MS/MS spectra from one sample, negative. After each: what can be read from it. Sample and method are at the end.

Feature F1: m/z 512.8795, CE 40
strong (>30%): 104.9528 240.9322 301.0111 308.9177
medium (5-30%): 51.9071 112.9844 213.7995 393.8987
Reads as inorganic or metal-containing ion. (p = 0.65) The spectrum may be mixed. tR 8.1 min.

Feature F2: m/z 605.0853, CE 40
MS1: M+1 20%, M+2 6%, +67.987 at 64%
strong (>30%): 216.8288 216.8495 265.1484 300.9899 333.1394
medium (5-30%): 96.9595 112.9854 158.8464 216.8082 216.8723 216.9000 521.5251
Reads as inorganic or metal-containing ion. (p = 0.65). tR 7.9 min.

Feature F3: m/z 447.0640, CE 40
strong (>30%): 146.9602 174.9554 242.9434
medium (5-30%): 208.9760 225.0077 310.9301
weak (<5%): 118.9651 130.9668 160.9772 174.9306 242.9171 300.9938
Reads as inorganic or metal-containing ion. (p = 0.80) The spectrum may be mixed. tR 8.2 min.

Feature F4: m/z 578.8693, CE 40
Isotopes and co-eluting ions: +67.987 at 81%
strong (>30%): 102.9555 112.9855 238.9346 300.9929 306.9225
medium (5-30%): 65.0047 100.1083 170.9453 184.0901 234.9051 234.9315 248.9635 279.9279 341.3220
Reads as inorganic or metal-containing ion. (p = 0.80). tR 7.9 min.

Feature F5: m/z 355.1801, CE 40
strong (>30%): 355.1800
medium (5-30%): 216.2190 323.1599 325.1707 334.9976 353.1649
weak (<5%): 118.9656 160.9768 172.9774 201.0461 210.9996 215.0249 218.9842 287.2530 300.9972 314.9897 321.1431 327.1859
Tentative composition C21H24FN2O2-. The spectrum may be mixed. tR 8.2 min.

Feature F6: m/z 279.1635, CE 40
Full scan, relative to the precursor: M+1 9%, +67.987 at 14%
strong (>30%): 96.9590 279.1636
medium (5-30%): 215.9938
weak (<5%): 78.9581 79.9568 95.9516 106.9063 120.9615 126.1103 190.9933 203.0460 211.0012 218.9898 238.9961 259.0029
Formula candidates: C13H27O4S- 0.13. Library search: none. tR 8.0 min.

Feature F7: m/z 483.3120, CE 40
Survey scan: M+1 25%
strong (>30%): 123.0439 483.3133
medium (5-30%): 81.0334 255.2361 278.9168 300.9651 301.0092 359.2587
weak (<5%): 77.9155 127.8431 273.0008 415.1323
Formula candidates: C30H43O5- 0.43. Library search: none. tR 8.0 min.

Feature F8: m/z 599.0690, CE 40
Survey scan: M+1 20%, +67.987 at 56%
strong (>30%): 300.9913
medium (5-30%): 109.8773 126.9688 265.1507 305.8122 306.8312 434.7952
Formula candidates: C19H25N2O16P2- 0.13. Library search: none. tR 8.0 min.

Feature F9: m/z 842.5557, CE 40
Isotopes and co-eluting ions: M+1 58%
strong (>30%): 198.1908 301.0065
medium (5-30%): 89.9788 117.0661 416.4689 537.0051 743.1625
Tentative composition C45H81NO11P-. Much of the strong signal is not assigned to this ion. tR 8.0 min.

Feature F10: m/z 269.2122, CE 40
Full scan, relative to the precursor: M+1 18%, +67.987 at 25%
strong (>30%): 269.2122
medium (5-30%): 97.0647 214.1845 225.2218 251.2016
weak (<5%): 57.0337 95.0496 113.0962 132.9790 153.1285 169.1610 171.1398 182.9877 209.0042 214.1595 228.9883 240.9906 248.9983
Neutral losses: CO2 to 225.2218. No confident formula. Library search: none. tR 8.0 min.

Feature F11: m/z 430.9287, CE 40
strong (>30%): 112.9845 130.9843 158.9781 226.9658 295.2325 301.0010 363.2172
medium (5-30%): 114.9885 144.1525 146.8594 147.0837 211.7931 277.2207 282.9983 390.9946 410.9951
Reads as inorganic or metal-containing ion. This scan alone may not settle the call. (p = 0.78) The spectrum may be mixed. tR 8.0 min.

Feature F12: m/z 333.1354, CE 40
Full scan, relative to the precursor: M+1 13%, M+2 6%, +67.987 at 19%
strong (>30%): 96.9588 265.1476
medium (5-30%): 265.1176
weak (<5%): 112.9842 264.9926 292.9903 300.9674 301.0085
The ion is C13H26NaO6S-. Another ion of the same compound would help confirm this. tR 8.0 min.

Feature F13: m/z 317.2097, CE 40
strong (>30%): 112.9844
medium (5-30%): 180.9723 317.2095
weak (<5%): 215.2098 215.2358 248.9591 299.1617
The ion is C18H30NaO3-. Another ion of the same compound would help confirm this. Much of the strong signal is not assigned to this ion. The spectrum may be mixed. tR 7.9 min.

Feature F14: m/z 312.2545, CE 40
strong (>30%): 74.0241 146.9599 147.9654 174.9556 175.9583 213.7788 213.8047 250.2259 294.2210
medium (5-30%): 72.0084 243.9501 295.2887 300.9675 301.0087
No confident formula. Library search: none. The spectrum may be mixed. tR 8.1 min.

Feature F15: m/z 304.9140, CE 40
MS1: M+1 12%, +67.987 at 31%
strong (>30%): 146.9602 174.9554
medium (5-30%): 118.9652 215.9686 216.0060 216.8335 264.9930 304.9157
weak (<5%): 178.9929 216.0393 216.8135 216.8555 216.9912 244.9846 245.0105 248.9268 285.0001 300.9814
Reads as inorganic or metal-containing ion. (p = 0.80). tR 8.0 min.

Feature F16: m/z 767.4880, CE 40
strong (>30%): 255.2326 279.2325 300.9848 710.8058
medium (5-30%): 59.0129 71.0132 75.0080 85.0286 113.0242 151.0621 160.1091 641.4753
Fragment formulas: 71.0132 C3H3O2-, 59.0129 C2H3O2-. Tentative composition C42H72O10P-. The spectrum may be mixed. tR 8.0 min.

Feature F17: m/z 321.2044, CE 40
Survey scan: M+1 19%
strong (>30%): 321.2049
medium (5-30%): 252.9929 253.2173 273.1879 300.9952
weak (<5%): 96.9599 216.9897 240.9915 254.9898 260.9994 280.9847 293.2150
Tentative composition C19H29O4-. tR 7.9 min.

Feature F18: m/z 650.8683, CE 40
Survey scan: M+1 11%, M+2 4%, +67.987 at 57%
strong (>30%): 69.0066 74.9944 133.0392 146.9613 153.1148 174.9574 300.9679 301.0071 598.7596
Reads as inorganic or metal-containing ion. This scan alone may not settle the call. (p = 0.78). tR 8.1 min.

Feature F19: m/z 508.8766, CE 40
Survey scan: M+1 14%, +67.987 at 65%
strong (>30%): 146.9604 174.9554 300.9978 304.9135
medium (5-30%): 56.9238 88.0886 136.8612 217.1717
Reads as inorganic or metal-containing ion. (p = 0.80). tR 8.1 min.

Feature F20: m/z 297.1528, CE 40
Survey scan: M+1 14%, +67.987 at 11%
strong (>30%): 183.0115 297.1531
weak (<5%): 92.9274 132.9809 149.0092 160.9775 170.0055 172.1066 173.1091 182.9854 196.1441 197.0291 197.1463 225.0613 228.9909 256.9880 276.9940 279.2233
Formula candidates: C16H25O3S- 0.08. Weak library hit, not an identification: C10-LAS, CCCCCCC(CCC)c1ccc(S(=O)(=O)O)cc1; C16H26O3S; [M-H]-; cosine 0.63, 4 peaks. tR 7.9 min.

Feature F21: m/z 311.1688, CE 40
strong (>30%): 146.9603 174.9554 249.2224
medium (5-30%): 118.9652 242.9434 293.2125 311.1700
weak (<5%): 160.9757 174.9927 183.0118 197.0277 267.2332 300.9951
Tentative composition C17H27O3S-. Much of the strong signal is not assigned to this ion. The spectrum may be mixed. tR 8.1 min.

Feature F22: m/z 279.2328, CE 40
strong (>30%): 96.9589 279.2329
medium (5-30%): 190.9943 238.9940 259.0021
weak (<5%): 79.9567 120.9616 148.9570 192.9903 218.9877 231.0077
Tentative composition C18H31O2-. The spectrum may be mixed. tR 8.1 min.

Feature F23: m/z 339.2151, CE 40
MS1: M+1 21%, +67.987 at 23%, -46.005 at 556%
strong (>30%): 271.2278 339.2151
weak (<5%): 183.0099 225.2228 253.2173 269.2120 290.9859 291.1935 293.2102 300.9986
The ion is C17H32NaO5-. Another ion of the same compound would help confirm this. tR 7.9 min.

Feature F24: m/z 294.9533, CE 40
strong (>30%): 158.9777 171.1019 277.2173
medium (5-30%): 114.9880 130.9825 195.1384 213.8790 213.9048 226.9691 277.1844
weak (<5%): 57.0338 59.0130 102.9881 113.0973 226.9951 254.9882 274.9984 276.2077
Reads as inorganic or metal-containing ion. This scan alone may not settle the call. (p = 0.78) The spectrum may be mixed. tR 8.0 min.

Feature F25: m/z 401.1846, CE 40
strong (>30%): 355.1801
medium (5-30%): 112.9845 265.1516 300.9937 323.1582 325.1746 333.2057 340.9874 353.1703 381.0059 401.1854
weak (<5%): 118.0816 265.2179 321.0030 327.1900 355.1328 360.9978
Reads as metal adduct ion. (p = 0.55) The spectrum may be mixed. tR 8.2 min.

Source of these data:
Organism: Triticum aestivum
Acquired on: Thermo Q Exactive HF-X Orbitrap
Study design: Two high-quality wheat cultivars with different processing quality were compared by untargeted metabolomics of mature grains. The design compares cultivar ZM7698 with ZM22 (the control), with six replicates each, in positive and negative ionisation modes.
Material: grain
Method: negative polarity, C18
Extract: 80% methanol
Strain: Zhengmai 7698
Sample: chromatography: Reversed phase; Thermo Hypersil GOLD C18 (100 x 2.1mm, 1.9um)
Title: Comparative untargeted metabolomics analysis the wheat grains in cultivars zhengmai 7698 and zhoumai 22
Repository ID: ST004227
